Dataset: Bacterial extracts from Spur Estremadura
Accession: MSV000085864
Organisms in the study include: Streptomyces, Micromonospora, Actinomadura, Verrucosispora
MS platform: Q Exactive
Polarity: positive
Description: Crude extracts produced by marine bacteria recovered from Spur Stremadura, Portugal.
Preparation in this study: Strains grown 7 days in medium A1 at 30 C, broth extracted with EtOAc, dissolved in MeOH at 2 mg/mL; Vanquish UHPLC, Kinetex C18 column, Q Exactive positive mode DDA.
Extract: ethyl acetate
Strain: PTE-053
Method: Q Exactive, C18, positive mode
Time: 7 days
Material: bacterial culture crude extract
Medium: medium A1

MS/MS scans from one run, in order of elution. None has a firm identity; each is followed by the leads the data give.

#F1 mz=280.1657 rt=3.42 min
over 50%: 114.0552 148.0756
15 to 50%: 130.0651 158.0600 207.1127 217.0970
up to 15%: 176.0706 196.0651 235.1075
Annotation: Ion formula probably C14H22N3O3+. This ion alone may not settle the call.
Peaks: 114.0552 C5H8NO2+ loss of C9H14N2O; 130.0651 C9H8N+ loss of C5H14N2O3; 148.0756 C9H10NO+ loss of C5H12N2O2; 176.0706 C10H10NO2+ loss of C4H12N2O; 207.1127 C11H15N2O2+ loss of C3H7NO; 217.0970 C12H13N2O2+ loss of C2H9NO; 235.1075 C12H15N2O3+ loss of C2H7N

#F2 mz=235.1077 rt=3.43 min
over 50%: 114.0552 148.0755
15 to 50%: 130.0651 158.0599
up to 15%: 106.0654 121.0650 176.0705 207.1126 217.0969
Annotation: Tentatively N-[3-(2-formamidophenyl)-3-oxopropyl]acetamide, CC(=O)NCCC(=O)c1ccccc1NC=O (C12H14N2O3, [M+H]+).
Peaks: 106.0654 C7H8N+ loss of C5H7NO3; 114.0552 C5H8NO2+ loss of C7H7NO; 130.0651 C9H8N+ loss of C3H7NO3; 148.0755 C9H10NO+ loss of C3H5NO2; 158.0599 C10H8NO+ loss of C2H7NO2; 176.0705 C10H10NO2+ loss of C2H5NO; 207.1126 C11H15N2O2+ loss of CO; 217.0969 C12H13N2O2+ loss of H2O
Structure candidates for C12H14N2O3 [M+H]+, most likely first: 64% N-[3-(2-formamidophenyl)-3-oxopropyl]acetamide, CC(=O)NCCC(=O)c1ccccc1NC=O; 36% none of these

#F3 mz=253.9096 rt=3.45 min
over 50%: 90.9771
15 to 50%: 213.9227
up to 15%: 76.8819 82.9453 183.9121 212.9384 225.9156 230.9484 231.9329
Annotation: Reads as inorganic or metal-containing ion.

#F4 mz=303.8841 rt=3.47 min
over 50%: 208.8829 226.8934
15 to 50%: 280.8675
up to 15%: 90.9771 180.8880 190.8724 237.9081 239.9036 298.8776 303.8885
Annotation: Reads as inorganic or metal-containing ion.

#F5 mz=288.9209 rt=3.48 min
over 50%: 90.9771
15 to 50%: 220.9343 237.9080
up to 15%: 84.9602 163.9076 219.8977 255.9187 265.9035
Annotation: Reads as inorganic or metal-containing ion.

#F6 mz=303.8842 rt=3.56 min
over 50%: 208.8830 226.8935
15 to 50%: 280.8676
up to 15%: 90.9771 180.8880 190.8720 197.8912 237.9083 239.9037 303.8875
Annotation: Reads as inorganic or metal-containing ion.

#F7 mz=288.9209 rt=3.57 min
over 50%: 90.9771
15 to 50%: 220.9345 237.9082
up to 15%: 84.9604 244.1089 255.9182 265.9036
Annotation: Reads as inorganic or metal-containing ion.

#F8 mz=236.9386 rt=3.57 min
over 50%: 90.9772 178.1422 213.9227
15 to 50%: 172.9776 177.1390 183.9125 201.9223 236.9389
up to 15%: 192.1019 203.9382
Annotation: Reads as inorganic or metal-containing ion.

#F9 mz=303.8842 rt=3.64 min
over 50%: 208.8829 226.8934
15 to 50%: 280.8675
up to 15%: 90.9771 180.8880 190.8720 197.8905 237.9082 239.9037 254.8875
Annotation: Reads as inorganic or metal-containing ion.

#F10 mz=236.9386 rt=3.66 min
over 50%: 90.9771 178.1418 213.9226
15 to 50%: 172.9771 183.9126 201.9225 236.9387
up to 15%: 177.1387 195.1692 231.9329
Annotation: Reads as inorganic or metal-containing ion.

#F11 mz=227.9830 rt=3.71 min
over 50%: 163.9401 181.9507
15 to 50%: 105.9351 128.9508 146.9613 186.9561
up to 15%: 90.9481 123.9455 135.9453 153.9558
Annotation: Reads as inorganic or metal-containing ion.

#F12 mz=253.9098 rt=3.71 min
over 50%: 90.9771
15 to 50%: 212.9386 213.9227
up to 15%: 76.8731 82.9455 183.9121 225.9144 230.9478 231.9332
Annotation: Reads as inorganic or metal-containing ion.

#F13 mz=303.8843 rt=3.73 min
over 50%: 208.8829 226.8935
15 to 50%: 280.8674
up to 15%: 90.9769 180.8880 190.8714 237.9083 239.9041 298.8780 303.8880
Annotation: Reads as inorganic or metal-containing ion.

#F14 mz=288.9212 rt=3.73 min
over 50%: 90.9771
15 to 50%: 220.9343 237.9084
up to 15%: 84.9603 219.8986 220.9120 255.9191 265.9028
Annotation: Reads as inorganic or metal-containing ion.

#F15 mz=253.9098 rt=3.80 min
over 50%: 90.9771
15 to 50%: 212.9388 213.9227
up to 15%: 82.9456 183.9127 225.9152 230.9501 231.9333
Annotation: Reads as inorganic or metal-containing ion.

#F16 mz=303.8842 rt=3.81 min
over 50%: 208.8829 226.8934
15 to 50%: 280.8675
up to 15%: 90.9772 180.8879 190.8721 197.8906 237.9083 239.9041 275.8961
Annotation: Reads as inorganic or metal-containing ion.

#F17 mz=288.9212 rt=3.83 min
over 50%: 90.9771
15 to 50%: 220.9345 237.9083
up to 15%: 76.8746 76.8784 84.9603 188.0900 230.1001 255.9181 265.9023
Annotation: Reads as inorganic or metal-containing ion.

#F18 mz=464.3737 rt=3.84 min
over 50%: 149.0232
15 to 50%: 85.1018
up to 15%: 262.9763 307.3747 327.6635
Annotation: C28H50NO4+; most likely C28H46O4 as [M+NH4]+. No structure assigned.
Peaks: 85.1018 C6H13+; 149.0232 C8H5O3+
Structure candidates for C28H46O4 [M+NH4]+, most likely first: 36% Didecyl phthalate, CCCCCCCCCCOC(=O)c1ccccc1C(=O)OCCCCCCCCCC; 3% 2-(3-methyl-5-propylhexadecan-6-yl)oxycarbonylbenzoic acid, CCCCCCCCCCC(OC(=O)c1ccccc1C(=O)O)C(CCC)CC(C)CC; 61% none of these

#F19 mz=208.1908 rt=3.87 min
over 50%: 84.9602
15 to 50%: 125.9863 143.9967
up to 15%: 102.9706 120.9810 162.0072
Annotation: Ion formula probably C10H26NO3+. This spectrum alone may not be enough to confirm it. Much of the strong signal is not assigned to this ion.

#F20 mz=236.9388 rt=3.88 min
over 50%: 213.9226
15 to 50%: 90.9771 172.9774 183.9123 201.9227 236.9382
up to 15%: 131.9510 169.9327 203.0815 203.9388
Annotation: Reads as inorganic or metal-containing ion.

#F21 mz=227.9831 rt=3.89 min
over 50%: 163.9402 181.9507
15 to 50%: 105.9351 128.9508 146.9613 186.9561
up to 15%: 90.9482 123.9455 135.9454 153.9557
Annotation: Reads as inorganic or metal-containing ion.

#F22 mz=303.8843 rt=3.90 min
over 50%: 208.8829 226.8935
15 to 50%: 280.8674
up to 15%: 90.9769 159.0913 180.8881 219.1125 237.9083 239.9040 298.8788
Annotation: Reads as inorganic or metal-containing ion.

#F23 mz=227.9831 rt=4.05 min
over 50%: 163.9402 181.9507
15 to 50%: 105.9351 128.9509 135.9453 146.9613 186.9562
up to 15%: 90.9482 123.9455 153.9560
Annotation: Reads as inorganic or metal-containing ion.

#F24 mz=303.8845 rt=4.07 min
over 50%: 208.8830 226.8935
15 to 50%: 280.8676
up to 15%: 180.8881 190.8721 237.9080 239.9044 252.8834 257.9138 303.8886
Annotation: Reads as inorganic or metal-containing ion.

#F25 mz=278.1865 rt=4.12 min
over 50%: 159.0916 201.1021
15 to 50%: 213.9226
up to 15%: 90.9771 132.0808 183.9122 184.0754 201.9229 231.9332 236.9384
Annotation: C15H24N3O2+; most likely C15H20N2O2 as [M+NH4]+. No structure assigned.
Peaks: 132.0808 C9H10N+ loss of C6H14N2O2; 159.0916 C10H11N2+ loss of C5H13NO2; 201.1021 C12H13N2O+ loss of C3H11NO

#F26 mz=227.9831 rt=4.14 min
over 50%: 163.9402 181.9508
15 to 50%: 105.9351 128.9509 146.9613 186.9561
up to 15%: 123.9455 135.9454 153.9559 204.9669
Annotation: Reads as inorganic or metal-containing ion.

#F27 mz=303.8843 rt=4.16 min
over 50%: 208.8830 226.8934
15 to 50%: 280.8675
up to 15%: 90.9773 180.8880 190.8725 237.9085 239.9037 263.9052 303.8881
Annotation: Reads as inorganic or metal-containing ion.

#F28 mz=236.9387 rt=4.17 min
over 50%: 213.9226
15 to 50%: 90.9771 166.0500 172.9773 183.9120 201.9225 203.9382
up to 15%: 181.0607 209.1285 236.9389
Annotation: Reads as inorganic or metal-containing ion.

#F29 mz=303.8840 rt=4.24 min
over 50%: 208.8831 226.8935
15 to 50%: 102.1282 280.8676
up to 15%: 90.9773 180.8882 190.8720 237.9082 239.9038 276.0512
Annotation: Reads as inorganic or metal-containing ion.

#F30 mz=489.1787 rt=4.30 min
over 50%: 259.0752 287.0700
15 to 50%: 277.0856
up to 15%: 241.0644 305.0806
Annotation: Formula candidates: C24H30N2O7P+ (100% of fragment height). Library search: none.

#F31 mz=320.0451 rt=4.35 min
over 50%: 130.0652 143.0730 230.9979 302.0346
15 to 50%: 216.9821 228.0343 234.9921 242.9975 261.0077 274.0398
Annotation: Mass differences fit H2O to 302.0346, CH2O2 to 274.0398. Formula candidates: C13H16Cl2NO4+ (100% of fragment height). If right, neutral C13H15Cl2NO4, [M+H]+. If C13H16Cl2NO4+: fragments: 302.0346 C13H14Cl2NO3+, 274.0398 C12H14Cl2NO2+, 261.0077 C11H11Cl2O3+, 242.9975 C11H9Cl2O2+, 234.9921 C9H9Cl2O3+, 230.9979 C10H9Cl2O2+, 228.0343 C11H12Cl2N+, 216.9821 C9H7Cl2O2+, 130.0652 C9H8N+. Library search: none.

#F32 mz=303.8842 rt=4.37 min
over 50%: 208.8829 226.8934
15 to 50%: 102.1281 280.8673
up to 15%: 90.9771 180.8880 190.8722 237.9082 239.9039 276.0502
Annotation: Reads as inorganic or metal-containing ion.

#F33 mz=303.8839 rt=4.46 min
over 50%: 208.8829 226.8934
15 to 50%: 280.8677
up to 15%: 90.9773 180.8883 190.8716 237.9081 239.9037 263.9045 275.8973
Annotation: Reads as inorganic or metal-containing ion.

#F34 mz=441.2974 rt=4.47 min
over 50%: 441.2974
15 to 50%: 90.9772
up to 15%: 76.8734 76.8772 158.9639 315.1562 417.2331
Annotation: Ion formula probably C26H42NaO4+. A better scan would help confirm this.
